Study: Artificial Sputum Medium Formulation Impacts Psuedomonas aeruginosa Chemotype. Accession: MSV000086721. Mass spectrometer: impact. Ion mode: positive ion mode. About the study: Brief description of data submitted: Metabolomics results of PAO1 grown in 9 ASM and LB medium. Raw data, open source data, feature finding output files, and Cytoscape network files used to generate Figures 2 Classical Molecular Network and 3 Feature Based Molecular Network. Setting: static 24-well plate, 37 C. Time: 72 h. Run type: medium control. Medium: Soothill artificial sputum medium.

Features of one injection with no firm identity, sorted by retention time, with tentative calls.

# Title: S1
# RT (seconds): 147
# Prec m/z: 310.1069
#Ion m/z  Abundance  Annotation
110.0704  26
182.0606  42  C12H8NO+
210.0543  167  C13H8NO2+
210.0915  161  C14H12NO+
211.0556  24
238.0855  1000  C15H12NO2+ (loss of C3H4O2)
239.0889  163
282.0748  315  C16H12NO4+ (loss of C2H4)
283.0805  28
310.1072  463  precursor
$$$$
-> Tentative composition C18H16NO4+.

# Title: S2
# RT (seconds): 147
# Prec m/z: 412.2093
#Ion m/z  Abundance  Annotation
86.0965  74  C5H12N+
104.1065  230  C5H14NO+
120.0812  73  C8H10N+
124.9995  88  C2H6O4P+
136.0597  56  C4H10NO4+
136.0757  121  C8H10NO+
184.0727  1000
201.1206  74
229.1428  68  C12H21O4+
412.2109  117  precursor
$$$$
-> Tentative composition C17H35NO8P+. Class: Glycerophospholipids.

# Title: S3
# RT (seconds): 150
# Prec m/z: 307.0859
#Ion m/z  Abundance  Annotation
93.0335  211  C6H5O+
120.0452  455  C7H6NO+
123.0791  546  C6H9N3+•
124.0876  580  C6H10N3+
184.0052  458
186.0318  701  C11H6O3+•
238.0858  1000  C13H10N4O+•
241.1090  673  C13H13N4O+ (loss of H2O2S)
282.0756  415
307.0863  957  precursor
$$$$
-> [M+H]+ of C13H14N4O3S; best candidate, uncertain: Cc1cc(C)nc(NS(=O)(=O)c2ccc(NC=O)cc2)n1.
Candidates for C13H14N4O3S [M+H]+, with the chance of each: Cc1cc(C)nc(NS(=O)(=O)c2ccc(NC=O)cc2)n1, p=0.54 | formylsulfamethin, Cc1cc(NS(=O)(=O)c2ccc(NC=O)cc2)nc(C)n1, p=0.03 | other, p=0.43

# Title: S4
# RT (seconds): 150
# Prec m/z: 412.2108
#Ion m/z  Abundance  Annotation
86.0968  81  C5H12N+
104.1072  122  C5H14NO+
120.0824  42
124.9991  119  C2H6O4P+
136.0763  105  C8H10NO+
166.0611  65
184.0728  1000
216.0886  88
251.1057  67
412.2099  96  precursor
$$$$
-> Likely formula C17H34NO8P ([M+H]+, ion C17H35NO8P+). This scan alone may not settle the call.

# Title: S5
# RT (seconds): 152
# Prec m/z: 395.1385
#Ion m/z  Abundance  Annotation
99.0442  356  C5H7O2+
108.0453  333  C6H6NO+
124.0871  420  C6H10N3+
136.0761  539  C8H10NO+
156.0109  460  C6H6NO2S+
186.0328  1000
204.0423  269
208.0977  399  C11H14NO3+
272.0570  272  C9H12N4O4S+•
395.1374  935  precursor
$$$$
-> Tentative composition C17H23N4O5S+.

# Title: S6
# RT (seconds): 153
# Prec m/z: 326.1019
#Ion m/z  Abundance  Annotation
182.0589  346
196.0751  278  C13H10NO+
210.0542  607  C13H8NO2+
252.0658  405  C15H10NO3+ (loss of C3H6O2)
254.0453  320  C14H8NO4+ (loss of C4H8O)
280.0601  670  C16H10NO4+ (loss of C2H6O)
282.0748  1000  C16H12NO4+ (loss of C2H4O)
283.0788  209
298.0708  346  C16H12NO5+ (loss of C2H4)
326.1022  714  precursor
$$$$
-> Likely formula C18H15NO5 ([M+H]+, ion C18H16NO5+).

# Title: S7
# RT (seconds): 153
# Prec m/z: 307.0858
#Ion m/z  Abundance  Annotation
120.0449  418  C7H6NO+
123.0789  910  C6H9N3+•
124.0877  878  C6H10N3+
136.0395  468  C7H6NO2+
148.0508  509  C7H6N3O+
184.0045  621  C5H4N4O2S+•
186.0324  749  C6H8N3O2S+
204.0430  322
241.1078  652  C13H13N4O+ (loss of H2O2S)
307.0857  1000  precursor
$$$$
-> [M+H]+ of C13H14N4O3S; best candidate, uncertain: Cc1cc(C)nc(NS(=O)(=O)c2ccc(NC=O)cc2)n1.
Candidates for C13H14N4O3S [M+H]+, with the chance of each: Cc1cc(C)nc(NS(=O)(=O)c2ccc(NC=O)cc2)n1, p=0.53 | formylsulfamethin, Cc1cc(NS(=O)(=O)c2ccc(NC=O)cc2)nc(C)n1, p=0.03 | other, p=0.44

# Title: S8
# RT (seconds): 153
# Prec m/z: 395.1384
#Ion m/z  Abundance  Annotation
117.0550  230  C5H9O3+
120.0808  306  C8H10N+
124.0867  401  C6H10N3+
136.0749  1000  C8H10NO+
156.0114  332  C6H6NO2S+
186.0325  583  C6H8N3O2S+
192.1016  185  C11H14NO2+
208.0949  326  C9H12N4O2+•
235.1446  208  C13H19N2O2+
395.1396  655  precursor
$$$$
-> Tentative composition C17H23N4O5S+.

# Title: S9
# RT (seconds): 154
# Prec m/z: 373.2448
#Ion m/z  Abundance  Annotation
86.0970  1000  C5H12N+
120.0789  350
132.1022  313  C6H14NO2+
170.0593  328  C11H8NO+
197.1285  680  C10H17N2O2+
215.1388  359  C10H19N2O3+
242.1492  583  C11H20N3O3+
282.0770  417
296.0916  700
310.1059  380
$$$$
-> Tentative composition C17H33N4O5+.

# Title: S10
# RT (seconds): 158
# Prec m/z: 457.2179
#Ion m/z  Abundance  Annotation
86.0964  130  C5H12N+
116.0693  118
128.1067  1000  C7H14NO+
136.0751  319  C8H10NO+
178.0862  100  C10H12NO2+
230.1384  128  C11H20NO4+
242.1505  88
295.1642  107  C15H23N2O4+
337.1739  265
373.1775  88  C20H25N2O5+ (loss of CH8O4)
$$$$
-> Tentative composition C21H33N2O9+. This scan alone may not settle the call.

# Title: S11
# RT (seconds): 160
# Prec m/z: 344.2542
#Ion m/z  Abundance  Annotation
72.0813  333  C4H10N+
86.0966  979  C5H12N+
132.1028  177  C6H14NO2+
185.1644  1000  C10H21N2O+
187.1423  322
198.0901  399
212.0703  219
245.1824  185
296.0894  198
297.0947  212
$$$$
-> Tentative composition C17H34N3O4+.
Candidates for C17H33N3O4 [M+H]+, with the chance of each: Val-Ile-Ile, CCC(C)C(NC(=O)C(NC(=O)C(N)C(C)C)C(C)CC)C(=O)O, p=0.15 | Val-Ile-Leu, CCC(C)C(NC(=O)C(N)C(C)C)C(=O)NC(CC(C)C)C(=O)O, p=0.07 | Val-Leu-Ile, CCC(C)C(NC(=O)C(CC(C)C)NC(=O)C(N)C(C)C)C(=O)O, p=0.05 | Leu-Val-Ile, CCC(C)C(NC(=O)C(NC(=O)C(N)CC(C)C)C(C)C)C(=O)O, p=0.05 | other, p=0.68

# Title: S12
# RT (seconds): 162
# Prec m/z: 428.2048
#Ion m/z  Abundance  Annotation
86.0971  152  C5H12N+
104.1070  90  C5H14NO+
116.0701  78  C5H10NO2+
120.0809  133  C8H10N+
125.0011  57
136.0750  46  C8H10NO+
173.1285  119
184.0726  1000
200.1405  50
428.2059  68  precursor
$$$$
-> Likely the lipid LPC 9:1;O2 (C17H34NO9P, [M+H]+). This scan alone may not settle the call.

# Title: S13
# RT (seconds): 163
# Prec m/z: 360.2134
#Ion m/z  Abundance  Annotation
86.0967  434  C5H12N+
120.0828  176
132.0854  97
141.1025  180  C7H13N2O+
143.1176  120  C7H15N2O+
155.1179  123  C8H15N2O+
156.1025  195  C8H14NO2+
201.1223  1000  C9H17N2O3+
297.0975  106
342.1286  86
$$$$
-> Likely formula C16H29N3O6 ([M+H]+, ion C16H30N3O6+). This scan alone may not settle the call.
Candidates for C16H29N3O6 [M+H]+, with the chance of each: Glu-Val-Leu, CC(C)CC(NC(=O)C(NC(=O)C(N)CCC(=O)O)C(C)C)C(=O)O, p=0.09 | Glu-Leu-Val, CC(C)CC(NC(=O)C(N)CCC(=O)O)C(=O)NC(C(=O)O)C(C)C, p=0.07 | Glu-Val-Ile, CCC(C)C(NC(=O)C(NC(=O)C(N)CCC(=O)O)C(C)C)C(=O)O, p=0.03 | Glu-Ile-Val, CCC(C)C(NC(=O)C(N)CCC(=O)O)C(=O)NC(C(=O)O)C(C)C, p=0.03 | other, p=0.78

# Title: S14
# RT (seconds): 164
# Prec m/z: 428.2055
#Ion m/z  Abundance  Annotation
86.0966  170  C5H12N+
104.1072  168  C5H14NO+
116.0703  145  C5H10NO2+
120.0814  141  C8H10N+
136.0762  134  C8H10NO+
173.1288  155
184.0727  1000
201.1234  84
410.1917  84  C17H33NO8P+ (loss of H2O)
428.2036  139  precursor
$$$$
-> Likely the lipid LPC 9:1;O2 (C17H34NO9P, [M+H]+). This scan alone may not settle the call.

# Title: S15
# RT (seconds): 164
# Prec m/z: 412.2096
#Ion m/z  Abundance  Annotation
86.0969  107  C5H12N+
104.1072  157  C5H14NO+
110.0707  44
125.0004  75  C2H6O4P+
166.0638  32
184.0728  1000
185.0759  63
201.1224  48
229.1432  59  C12H21O4+
412.2083  92  precursor
$$$$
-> Tentatively the lipid LPC 9:1;O (C17H34NO8P, [M+H]+).

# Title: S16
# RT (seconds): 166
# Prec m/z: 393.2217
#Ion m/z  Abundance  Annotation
86.0976  281
114.0900  280
120.0807  261  C8H10N+
128.1069  1000  C7H14NO+
159.0918  265  C10H11N2+
200.1401  167
230.1382  205  C11H20NO4+
231.1687  226
273.1820  311  C13H25N2O4+
309.1812  170  C16H25N2O4+ (loss of CH8O4)
$$$$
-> Likely formula C17H32N2O8 ([M+H]+, ion C17H33N2O8+). This scan alone may not settle the call.

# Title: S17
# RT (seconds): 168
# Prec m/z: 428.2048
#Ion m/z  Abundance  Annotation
86.0968  207  C5H12N+
104.1074  310  C5H14NO+
116.0704  71  C5H10NO2+
120.0809  50  C8H10N+
124.9995  108  C2H6O4P+
173.1287  176
184.0730  1000
185.0760  88
201.1220  90
428.2025  137  precursor
$$$$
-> Likely the lipid LPC 9:1;O2 (C17H34NO9P, [M+H]+).

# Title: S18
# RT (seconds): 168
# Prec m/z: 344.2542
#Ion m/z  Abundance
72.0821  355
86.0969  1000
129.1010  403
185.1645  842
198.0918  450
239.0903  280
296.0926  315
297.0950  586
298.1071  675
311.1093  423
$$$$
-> Tentative composition C17H34N3O4+. Much of the strong signal is not assigned to this ion.

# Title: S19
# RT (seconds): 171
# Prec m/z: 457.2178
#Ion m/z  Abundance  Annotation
86.0962  99  C5H12N+
121.0654  130  C8H9O+
136.0752  620  C8H10NO+
149.0583  74
160.0769  93
178.0854  1000  C10H12NO2+
179.0897  139
295.1644  96  C15H23N2O4+
337.1772  184  C17H25N2O5+
373.1768  137  C20H25N2O5+ (loss of CH8O4)
$$$$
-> Likely formula C21H32N2O9 ([M+H]+, ion C21H33N2O9+).

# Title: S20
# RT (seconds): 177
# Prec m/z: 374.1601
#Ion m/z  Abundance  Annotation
188.0709  100  C11H10NO2+
210.0930  77
228.1037  85
238.0846  230  C12H14O5+•
282.0760  236
296.0903  1000  C17H14NO4+ (loss of C3H10O2)
297.0934  175
310.1065  564  C18H16NO4+ (loss of C2H8O2)
311.1135  129  C18H17NO4+•
342.1326  167  C19H20NO5+ (loss of CH4O)
$$$$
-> Likely formula C20H23NO6 ([M+H]+, ion C20H24NO6+).

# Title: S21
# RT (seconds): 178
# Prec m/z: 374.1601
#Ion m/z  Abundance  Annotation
120.0809  149  C8H10N+
188.0701  109  C11H10NO2+
238.0862  151  C15H12NO2+
268.0594  113
282.0756  392
296.0914  1000  C17H14NO4+ (loss of C3H10O2)
297.0925  196
310.1061  661  C18H16NO4+ (loss of C2H8O2)
311.1087  162
342.1320  202  C19H20NO5+ (loss of CH4O)
$$$$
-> The ion is C20H24NO6+. This scan alone may not settle the call.
Candidates for C20H23NO6 [M+H]+, with the chance of each: COCOc1c(OC)ccc2[nH]c(-c3cc(OC)c(OC)c(OC)c3)cc12, p=0.12 | COCOc1c(OC)ccc2cc(-c3cc(OC)c(OC)c(OC)c3)[nH]c12, p=0.08 | COC(=O)C1=C(C)N(C)C(C)=C(C(=O)OC)C1c1ccc(C(=O)OC)cc1, p=0.06 | other, p=0.74

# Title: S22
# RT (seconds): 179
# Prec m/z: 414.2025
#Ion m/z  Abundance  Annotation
86.0966  288  C5H12N+
120.0810  1000  C8H10N+
158.0970  256  C11H12N+
159.0916  171  C10H11N2+
166.0873  295
173.1280  288  C8H17N2O2+
176.1063  390  C11H14NO+
186.0912  228  C12H12NO+
221.1279  461  C12H17N2O2+
267.1330  278  C13H19N2O4+
$$$$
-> Tentative composition C22H28N3O5+.
Candidates for C22H27N3O5 [M+H]+, with the chance of each: Phe-Thr-Phe, CC(O)C(NC(=O)C(N)Cc1ccccc1)C(=O)NC(Cc1ccccc1)C(=O)O, p=0.34 | Thr-Phe-Phe, CC(O)C(N)C(=O)NC(Cc1ccccc1)C(=O)NC(Cc1ccccc1)C(=O)O, p=0.06 | other, p=0.60

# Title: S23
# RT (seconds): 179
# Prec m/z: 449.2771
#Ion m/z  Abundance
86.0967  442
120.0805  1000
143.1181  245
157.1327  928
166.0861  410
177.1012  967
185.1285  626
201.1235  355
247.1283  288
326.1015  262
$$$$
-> Fragments with one fitting formula: 143.1181 C7H15N2O+, 120.0805 C8H10N+, 86.0967 C5H12N+. Often a marker: 120.0805 (phenylalanine immonium), 86.0967 (leucine or isoleucine immonium); isomers are possible.

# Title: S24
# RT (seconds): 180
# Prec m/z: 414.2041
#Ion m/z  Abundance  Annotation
120.0802  1000  C8H10N+
121.0851  159
141.1037  147
159.0918  194  C10H11N2+
166.0853  279  C9H12NO2+
176.1064  538  C11H14NO+
186.0896  178
221.1296  415  C12H17N2O2+
249.1247  152  C13H17N2O3+
267.1326  240  C13H19N2O4+
$$$$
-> [M+H]+ of C22H27N3O5; a weak lead is Phe-Thr-Phe, CC(O)C(NC(=O)C(N)Cc1ccccc1)C(=O)NC(Cc1ccccc1)C(=O)O or something close to it. This scan alone may not settle the call.
Candidates for C22H27N3O5 [M+H]+, with the chance of each: Phe-Thr-Phe, CC(O)C(NC(=O)C(N)Cc1ccccc1)C(=O)NC(Cc1ccccc1)C(=O)O, p=0.60 | other, p=0.40

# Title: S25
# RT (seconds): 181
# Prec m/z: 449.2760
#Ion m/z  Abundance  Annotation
72.0815  305  C4H10N+
86.0966  516  C5H12N+
120.0809  1000  C8H10N+
157.1327  895  C8H17N2O+
166.0854  289  C9H12NO2+
177.1020  758  C10H13N2O+
185.1279  896  C9H17N2O2+
201.1242  316  C9H17N2O3+
247.1282  261  C10H19N2O5+
328.1176  370
$$$$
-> Tentative composition C23H37N4O5+. This scan alone may not settle the call.

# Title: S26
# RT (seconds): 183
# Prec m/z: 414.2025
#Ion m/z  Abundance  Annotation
86.0970  156  C5H12N+
120.0810  1000  C8H10N+
121.0830  118
159.0907  136  C10H11N2+
166.0872  286  C9H12NO2+
176.1069  642  C11H14NO+
186.0896  86
221.1277  306  C12H17N2O2+
249.1250  67
267.1346  107  C13H19N2O4+
$$$$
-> [M+H]+ of C22H27N3O5; probably Phe-Thr-Phe, CC(O)C(NC(=O)C(N)Cc1ccccc1)C(=O)NC(Cc1ccccc1)C(=O)O or a near isomer. Class: Polypeptides.
Candidates for C22H27N3O5 [M+H]+, with the chance of each: Phe-Thr-Phe, CC(O)C(NC(=O)C(N)Cc1ccccc1)C(=O)NC(Cc1ccccc1)C(=O)O, p=0.71 | other, p=0.29

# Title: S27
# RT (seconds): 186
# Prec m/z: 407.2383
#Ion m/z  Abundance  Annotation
86.0977  175
120.0810  155  C8H10N+
128.1069  1000  C7H14NO+
174.1133  61  C8H16NO3+
186.0326  76
230.1387  146  C11H20NO4+
241.1895  67
245.1865  70  C12H25N2O3+
287.1959  135  C14H27N2O4+
323.1966  112  C17H27N2O4+ (loss of CH8O4)
$$$$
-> Likely formula C18H34N2O8 ([M+H]+, ion C18H35N2O8+). This scan alone may not settle the call.

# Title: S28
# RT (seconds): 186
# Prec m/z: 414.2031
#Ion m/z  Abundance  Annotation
86.0978  249
93.0730  101
120.0809  1000  C8H10N+
159.0934  343
166.0866  188  C9H12NO2+
176.1077  845  C11H14NO+
186.0913  109  C12H12NO+
221.1284  353  C12H17N2O2+
222.1326  103
267.1320  220
$$$$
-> Tentative composition C22H28N3O5+.
Candidates for C22H27N3O5 [M+H]+, with the chance of each: Thr-Phe-Phe, CC(O)C(N)C(=O)NC(Cc1ccccc1)C(=O)NC(Cc1ccccc1)C(=O)O, p=0.34 | Phe-Thr-Phe, CC(O)C(NC(=O)C(N)Cc1ccccc1)C(=O)NC(Cc1ccccc1)C(=O)O, p=0.08 | other, p=0.58

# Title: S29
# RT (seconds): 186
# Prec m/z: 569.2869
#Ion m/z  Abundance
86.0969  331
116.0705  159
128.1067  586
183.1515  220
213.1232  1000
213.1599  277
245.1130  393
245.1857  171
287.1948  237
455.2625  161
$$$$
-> Fragments with one fitting formula: 116.0705 C5H10NO2+, 86.0969 C5H12N+. Often a marker: 86.0969 (leucine or isoleucine immonium); isomers are possible.

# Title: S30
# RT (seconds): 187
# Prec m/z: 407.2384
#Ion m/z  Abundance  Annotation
86.0969  136  C5H12N+
124.0866  51
128.1068  1000  C7H14NO+
129.1084  53
174.1128  46  C8H16NO3+
230.1382  118  C11H20NO4+
245.1856  71  C12H25N2O3+
287.1958  152  C14H27N2O4+
288.2002  48
323.1958  72  C17H27N2O4+ (loss of CH8O4)
$$$$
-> Likely formula C18H34N2O8 ([M+H]+, ion C18H35N2O8+). This scan alone may not settle the call.

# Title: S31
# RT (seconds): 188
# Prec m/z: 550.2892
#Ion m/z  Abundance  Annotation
120.0810  1000  C8H10N+
132.1021  130  C6H14NO2+
136.0751  149  C8H10NO+
159.0914  281  C10H11N2+
173.0555  202  C6H9N2O4+
219.1500  204  C13H19N2O+
244.1317  147
272.1239  264  C11H18N3O5+
279.1707  622  C15H23N2O3+
280.1715  181
$$$$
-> Likely formula C26H39N5O8 ([M+H]+, ion C26H40N5O8+). This scan alone may not settle the call.

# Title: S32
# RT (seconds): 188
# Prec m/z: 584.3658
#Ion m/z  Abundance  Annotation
70.0662  198
86.0978  217
116.0701  242  C5H10NO2+
183.1497  530  C10H19N2O+
184.0710  196
211.1451  1000  C11H19N2O2+
324.2277  331  C17H30N3O3+
437.3138  206
539.2417  310
584.3698  350  precursor
$$$$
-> Tentative composition C28H50N5O8+.
Candidates for C28H49N5O8 [M+H]+, with the chance of each: CCC(C)C(N)C(=O)N1CCCC1C(=O)NC(C(=O)NC(C(=O)NC(CCC(=O)O)C(=O)O)C(C)CC)C(C)CC (in silico), p=0.06 | CCC(C)C(NC(=O)C(NC(=O)C1CCCN1C(=O)C(N)CC(C)C)C(C)CC)C(=O)NC(CCC(=O)O)C(=O)O (in silico), p=0.04 | other, p=0.90

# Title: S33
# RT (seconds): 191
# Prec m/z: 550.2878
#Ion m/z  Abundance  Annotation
72.0811  425  C4H10N+
120.0807  1000  C8H10N+
136.0739  122
159.0912  225  C10H11N2+
219.1487  159  C13H19N2O+
244.1274  232
272.1231  802  C11H18N3O5+
273.1260  164
279.1703  761  C15H23N2O3+
280.1720  240
$$$$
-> Tentative composition C26H40N5O8+.

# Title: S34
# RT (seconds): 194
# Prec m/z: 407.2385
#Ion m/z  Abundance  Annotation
86.0967  184  C5H12N+
120.0802  41  C8H10N+
128.1067  1000  C7H14NO+
129.1101  65
174.1113  70
212.1288  40
230.1391  165  C11H20NO4+
245.1852  74  C12H25N2O3+
287.1968  215  C14H27N2O4+
323.1974  75  C17H27N2O4+ (loss of CH8O4)
$$$$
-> Likely formula C18H34N2O8 ([M+H]+, ion C18H35N2O8+). This scan alone may not settle the call.
